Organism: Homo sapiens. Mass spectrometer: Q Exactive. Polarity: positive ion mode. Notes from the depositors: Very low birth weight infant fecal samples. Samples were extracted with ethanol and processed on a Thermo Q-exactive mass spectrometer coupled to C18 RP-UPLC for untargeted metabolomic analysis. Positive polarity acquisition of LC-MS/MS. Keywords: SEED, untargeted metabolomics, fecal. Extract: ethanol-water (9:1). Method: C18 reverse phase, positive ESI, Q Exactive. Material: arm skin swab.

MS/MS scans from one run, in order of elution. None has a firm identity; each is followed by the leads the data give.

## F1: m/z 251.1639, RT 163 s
strong (>30%): 93.0700 [C7H9+ loss of C8H14O3] 123.0806 133.1014 [C10H13+ loss of C5H10O3] 169.1226 [C10H17O2+ loss of C5H6O] 203.0956 229.0750 247.0856 251.1640 [C15H23O3+ precursor]
medium (5-30%): 85.0650 [C5H9O+ loss of C10H14O2] 99.0442 [C5H7O2+ loss of C10H16O] 107.0856 [C8H11+ loss of C7H12O3] 125.0962 151.1119 [C10H15O+ loss of C5H8O2] 233.1540 [C15H21O2+ loss of H2O]
Assignment: Best ion formula, uncertain: C15H23O3+.

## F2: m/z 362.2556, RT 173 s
strong (>30%): 95.0857 [C7H11+] 125.0963 163.1120 [C11H15O+ loss of C7H21NO5] 249.1851 [C16H25O2+ loss of C2H11NO4] 327.2177 [C18H31O5+ loss of H2O + NH3]
medium (5-30%): 81.0701 [C6H9+] 93.0700 [C7H9+] 99.0806 [C6H11O+] 107.0857 [C8H11+] 109.1014 [C8H13+] 123.0806 127.1119 [C8H15O+] 133.1013 [C10H13+] 155.1068 [C9H15O2+]
Assignment: C18H36NO6+; most likely C18H32O6 as [M+NH4]+. No structure assigned.

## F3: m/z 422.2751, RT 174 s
strong (>30%): 97.1013 [C7H13+] 125.0963 189.1124 [C9H17O4+] 217.1438 [C11H21O4+] 227.1281 [C12H19O4+ loss of C8H21NO4] 245.1385 [C12H21O5+ loss of C8H19NO3] 387.2384 [C20H35O7+ loss of H2O + NH3]
medium (5-30%): 55.0548 [C4H7+] 83.0857 [C6H11+] 107.0856 [C8H11+] 143.1069 [C8H15O2+] 171.1018 [C9H15O3+] 369.2277 [C20H33O6+ loss of 2 H2O + NH3] 388.2419
Assignment: Best ion formula, uncertain: C20H40NO8+.

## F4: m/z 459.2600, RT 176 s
strong (>30%): 59.0496 [C3H7O+] 81.0702 [C6H9+] 83.0858 [C6H11+] 93.0700 [C7H9+] 95.0856 [C7H11+] 97.1013 [C7H13+] 99.0442 [C5H7O2+] 107.0856 [C8H11+] 109.1014 [C8H13+] 125.0963 133.1014 [C10H13+] 151.1119 [C10H15O+] 189.1126 [C9H17O4+] 227.1278 [C12H19O4+]
Assignment: Best ion formula, uncertain: C23H39O9+. This scan alone may not settle the call.

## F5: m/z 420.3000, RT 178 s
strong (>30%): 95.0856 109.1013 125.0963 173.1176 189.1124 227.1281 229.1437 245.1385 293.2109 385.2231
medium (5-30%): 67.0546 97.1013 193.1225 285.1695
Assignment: By mass alone: 109.1013 C8H13+, 97.1013 C7H13+, 95.0856 C7H11+, 67.0546 C5H7+. Formula: undetermined. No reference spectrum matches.

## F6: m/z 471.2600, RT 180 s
strong (>30%): 93.0700 [C7H9+] 95.0857 [C7H11+] 97.1014 [C7H13+] 99.0442 [C5H7O2+] 107.0857 [C8H11+] 121.1014 125.0963 139.1119 [C9H15O+] 163.1120 [C11H15O+] 189.1126 [C9H17O4+] 227.1281 [C12H19O4+] 245.0700 245.1383 [C12H21O5+] 471.2583 [C24H39O9+ precursor]
Assignment: Best ion formula, uncertain: C24H39O9+.

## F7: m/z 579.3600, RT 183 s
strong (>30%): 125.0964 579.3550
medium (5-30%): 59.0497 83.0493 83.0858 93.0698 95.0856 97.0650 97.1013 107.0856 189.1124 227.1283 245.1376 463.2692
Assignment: By mass alone: 107.0856 C8H11+, 97.1013 C7H13+, 95.0856 C7H11+, 93.0698 C7H9+, 83.0858 C6H11+, 59.0497 C3H7O+. Formula: undetermined. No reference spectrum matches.

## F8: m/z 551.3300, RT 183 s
strong (>30%): 81.0702 [C6H9+] 93.0701 [C7H9+] 95.0856 [C7H11+] 97.1014 [C7H13+] 99.0444 [C5H7O2+] 107.0857 [C8H11+] 109.1014 [C8H13+] 123.0804 125.0964 165.0899 189.1123 [C9H17O4+] 227.1279 [C12H19O4+] 245.1376 335.1829
Assignment: Best ion formula, uncertain: C27H48N2NaO8+. Another ion of the same compound would help confirm this.

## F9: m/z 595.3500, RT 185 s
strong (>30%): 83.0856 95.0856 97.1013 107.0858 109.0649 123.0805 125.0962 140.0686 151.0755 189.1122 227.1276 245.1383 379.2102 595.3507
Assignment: By mass alone: 107.0858 C8H11+, 97.1013 C7H13+, 95.0856 C7H11+, 83.0856 C6H11+. Formula candidates: C32H51O10+, score 0.18. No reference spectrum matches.

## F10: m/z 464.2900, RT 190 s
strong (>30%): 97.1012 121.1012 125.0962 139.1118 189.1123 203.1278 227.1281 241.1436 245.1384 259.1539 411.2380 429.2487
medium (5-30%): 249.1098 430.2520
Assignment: By mass alone: 97.1012 C7H13+. Formula: undetermined. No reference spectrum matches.

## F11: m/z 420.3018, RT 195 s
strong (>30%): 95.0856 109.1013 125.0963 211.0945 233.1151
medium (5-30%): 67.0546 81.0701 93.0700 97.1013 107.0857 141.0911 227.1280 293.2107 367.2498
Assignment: By mass alone: 109.1013 C8H13+, 107.0857 C8H11+, 97.1013 C7H13+, 95.0856 C7H11+, 93.0700 C7H9+, 81.0701 C6H9+, 67.0546 C5H7+. Formula: undetermined. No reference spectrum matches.

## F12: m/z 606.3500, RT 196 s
strong (>30%): 97.1014 [C7H13+] 107.0857 [C8H11+] 125.0963 139.0757 [C8H11O2+] 189.1125 [C9H17O4+] 227.1275 [C12H19O4+] 245.1386 [C12H21O5+]
medium (5-30%): 81.0702 [C6H9+] 83.0858 [C6H11+] 93.0701 [C7H9+] 95.0493 [C6H7O+] 95.0858 [C7H11+] 111.0806 [C7H11O+] 123.0807
Assignment: Best ion formula, uncertain: C29H52NO12+.

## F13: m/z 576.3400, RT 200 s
strong (>30%): 59.0496 [C3H7O+] 81.0701 [C6H9+] 83.0857 [C6H11+] 95.0857 [C7H11+] 97.1013 [C7H13+] 107.0856 [C8H11+] 111.0805 [C7H11O+] 123.0806 125.0962 175.0968 [C8H15O4+] 189.1124 [C9H17O4+] 213.1123 [C11H17O4+] 227.1281 [C12H19O4+] 355.2124 [C19H31O6+]
Assignment: Best ion formula, uncertain: C28H50NO11+.

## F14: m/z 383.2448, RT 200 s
strong (>30%): 67.0546 [C5H7+] 81.0701 [C6H9+] 93.0701 [C7H9+] 95.0856 [C7H11+] 99.0442 [C5H7O2+] 99.0806 [C6H11O+] 107.0856 [C8H11+] 109.1013 [C8H13+] 123.0806 125.0962 193.1225 [C12H17O2+ loss of C9H18O4] 291.1949 [C18H27O3+ loss of C3H8O3] 365.2327 [C21H33O5+ loss of H2O] 383.2432 [C21H35O6+ precursor]
Assignment: C21H35O6+; most likely C21H34O6 as [M+H]+. No structure assigned. This scan alone may not settle the call.

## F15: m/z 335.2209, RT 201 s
strong (>30%): 335.2195 [C18H32NaO4+ precursor]
medium (5-30%): 71.0859 [C5H11+] 81.0701 [C6H9+] 83.0858 [C6H11+] 95.0857 [C7H11+] 99.0805 [C6H11O+] 107.0857 [C8H11+] 111.0806 [C7H11O+] 125.0962 129.0911 [C7H13O2+] 175.0971 [C8H15O4+ loss of C10H17Na] 211.0944 [C9H16NaO4+ loss of C9H16] 301.2009 317.2102 [C18H30NaO3+ loss of H2O]
Assignment: Best ion formula, uncertain: C18H32NaO4+.
